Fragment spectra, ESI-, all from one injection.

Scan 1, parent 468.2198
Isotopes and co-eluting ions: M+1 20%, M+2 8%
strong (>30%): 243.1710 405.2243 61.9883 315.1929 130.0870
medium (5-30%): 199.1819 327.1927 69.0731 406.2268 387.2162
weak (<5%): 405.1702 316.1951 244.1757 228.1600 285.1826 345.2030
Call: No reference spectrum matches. Candidate ion formulas, none certain: C18H34N3O11- (score 0.69, explains 76%). Under C18H34N3O11-: fragments: 327.1927 C16H27N2O5-, 315.1929 C15H27N2O5-, 243.1710 C12H23N2O3-, 199.1819 C11H23N2O-, 130.0870 C6H12NO2-. Retention time: 5.5 min. CE 30.

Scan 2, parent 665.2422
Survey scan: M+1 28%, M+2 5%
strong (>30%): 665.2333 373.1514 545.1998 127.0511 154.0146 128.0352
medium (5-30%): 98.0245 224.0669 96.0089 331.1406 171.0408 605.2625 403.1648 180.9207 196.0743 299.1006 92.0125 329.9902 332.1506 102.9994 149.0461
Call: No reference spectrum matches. No formula scored well. Retention time: 5.5 min. CE 30.

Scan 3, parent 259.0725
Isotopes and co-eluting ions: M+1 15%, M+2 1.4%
strong (>30%): 215.0826 [C12H11N2O2- (loss of CO2)] 86.0246 [C3H4NO2-] 171.0926 [C11H11N2- (loss of C2O4)] 92.0505 [C6H6N-] 116.0504 [C8H6N-]
medium (5-30%): 259.0714 [C13H11N2O4- precursor] 142.0658 [C10H8N-] 169.0771 [C11H9N2- (loss of C2H2O4)] 216.0868 143.1188
weak (<5%): 144.0812 [C10H10N-] 130.0873 102.9488 114.0459 87.9027
Call: Tentatively O=C(O)C1Cc2c([nH]c3ccccc23)C(C(=O)O)N1 (C13H12N2O4, [M-H]-). Retention time: 5.6 min. CE 30.
Chance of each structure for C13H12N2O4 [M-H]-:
O=C(O)C1Cc2c([nH]c3ccccc23)C(C(=O)O)N1, p=0.64
none of these, p=0.36

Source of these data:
Acquired on: Thermo Scientific Q Exactive Plus
